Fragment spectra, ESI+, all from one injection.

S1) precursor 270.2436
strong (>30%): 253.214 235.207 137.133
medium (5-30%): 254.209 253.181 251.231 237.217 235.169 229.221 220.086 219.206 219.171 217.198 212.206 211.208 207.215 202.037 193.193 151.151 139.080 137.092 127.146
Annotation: Ion formula probably C16H32NO2+. Retention time: 136 s.

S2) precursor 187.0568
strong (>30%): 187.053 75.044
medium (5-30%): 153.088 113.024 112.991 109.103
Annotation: Small ions: 75.044 C3H7O2+. Retention time: 105 s.

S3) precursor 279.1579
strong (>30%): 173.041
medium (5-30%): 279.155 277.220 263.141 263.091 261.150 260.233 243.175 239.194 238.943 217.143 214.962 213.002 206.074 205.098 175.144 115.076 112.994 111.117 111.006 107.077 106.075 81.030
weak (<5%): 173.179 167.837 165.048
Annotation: Small ions: 115.076 C6H11O2+, 111.117 C8H15+. Retention time: 263 s.

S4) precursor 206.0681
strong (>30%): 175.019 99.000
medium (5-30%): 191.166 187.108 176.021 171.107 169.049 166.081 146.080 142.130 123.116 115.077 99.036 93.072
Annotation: No annotation. Retention time: 100 s.

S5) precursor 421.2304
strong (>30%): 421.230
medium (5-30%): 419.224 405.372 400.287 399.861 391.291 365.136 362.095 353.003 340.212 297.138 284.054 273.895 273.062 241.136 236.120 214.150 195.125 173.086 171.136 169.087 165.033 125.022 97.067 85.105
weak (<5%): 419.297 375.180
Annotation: Ion formula probably C18H39NaO7P+. Another ion of the same compound would help confirm this. Much of the strong signal is not assigned to this ion. Retention time: 586 s.

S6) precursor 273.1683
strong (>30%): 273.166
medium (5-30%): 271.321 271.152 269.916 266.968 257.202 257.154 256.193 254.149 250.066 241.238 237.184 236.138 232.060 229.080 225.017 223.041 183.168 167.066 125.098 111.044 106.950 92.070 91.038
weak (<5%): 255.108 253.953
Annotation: Small ions: 92.070 C3H10NO2+, 91.038 C3H7O3+. Retention time: 562 s.

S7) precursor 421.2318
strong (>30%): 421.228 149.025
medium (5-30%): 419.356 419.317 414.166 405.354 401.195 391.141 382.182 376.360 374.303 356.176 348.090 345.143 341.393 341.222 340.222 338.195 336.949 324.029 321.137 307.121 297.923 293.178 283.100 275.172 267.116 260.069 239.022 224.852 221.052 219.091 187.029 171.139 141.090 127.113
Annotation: Ion formula probably C18H39NaO7P+. Another ion of the same compound would help confirm this. Much of the strong signal is not assigned to this ion. Retention time: 536 s.

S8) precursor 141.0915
strong (>30%): 141.090 [C8H13O2+ (precursor)]
medium (5-30%): 123.039 99.043 [C5H7O2+ (C3H6 lost)]
Annotation: Ion formula probably C8H13O2+. May be an in-source fragment. (p = 0.68). Retention time: 92 s.

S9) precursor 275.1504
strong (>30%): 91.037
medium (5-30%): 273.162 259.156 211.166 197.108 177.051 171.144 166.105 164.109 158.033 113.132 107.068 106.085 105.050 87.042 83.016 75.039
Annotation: Small ions: 113.132 C8H17+, 106.085 C4H12NO2+. Candidate ion formulas, none certain: C14H19N4O2+, score 0.15. Retention time: 282 s.

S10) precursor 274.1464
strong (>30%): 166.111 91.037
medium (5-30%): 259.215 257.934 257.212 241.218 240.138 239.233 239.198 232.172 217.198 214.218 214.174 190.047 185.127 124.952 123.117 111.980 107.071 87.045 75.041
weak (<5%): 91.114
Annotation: Small ions: 123.117 C9H15+, 107.071 C4H11O3+, 87.045 C4H7O2+. Retention time: 93 s.

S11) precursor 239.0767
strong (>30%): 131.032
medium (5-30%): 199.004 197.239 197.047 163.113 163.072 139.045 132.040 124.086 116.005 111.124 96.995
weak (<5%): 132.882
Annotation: Candidate ion formulas, none certain: C9H11N4O4+, score 0.64. If right, neutral C9H10N4O4, [M+H]+. Assuming C9H11N4O4+: fragments: 132.040 C3H6N3O3+, 124.086 C6H10N3+. Retention time: 183 s.

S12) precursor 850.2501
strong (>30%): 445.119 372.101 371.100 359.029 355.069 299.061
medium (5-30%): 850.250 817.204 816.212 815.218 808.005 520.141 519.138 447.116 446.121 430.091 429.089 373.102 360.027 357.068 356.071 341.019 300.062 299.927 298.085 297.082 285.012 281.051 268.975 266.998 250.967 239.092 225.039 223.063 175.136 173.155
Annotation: Small ions: 173.155 C10H21O2+. Retention time: 574 s.

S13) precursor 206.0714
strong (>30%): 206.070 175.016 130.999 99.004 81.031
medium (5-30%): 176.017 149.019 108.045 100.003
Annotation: No annotation. Retention time: 138 s.

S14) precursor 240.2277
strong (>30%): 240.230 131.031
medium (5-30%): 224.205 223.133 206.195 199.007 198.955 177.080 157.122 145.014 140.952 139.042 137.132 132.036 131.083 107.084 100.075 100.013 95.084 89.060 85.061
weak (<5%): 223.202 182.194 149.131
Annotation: Not annotated. Retention time: 174 s.

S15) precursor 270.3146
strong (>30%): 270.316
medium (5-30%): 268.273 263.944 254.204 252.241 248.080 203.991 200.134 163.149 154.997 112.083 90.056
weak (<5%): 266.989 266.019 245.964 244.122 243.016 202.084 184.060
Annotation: Ion formula probably C18H40N+. Retention time: 541 s.

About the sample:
MS platform: maXis
Sample metadata: run type: blank
Dataset: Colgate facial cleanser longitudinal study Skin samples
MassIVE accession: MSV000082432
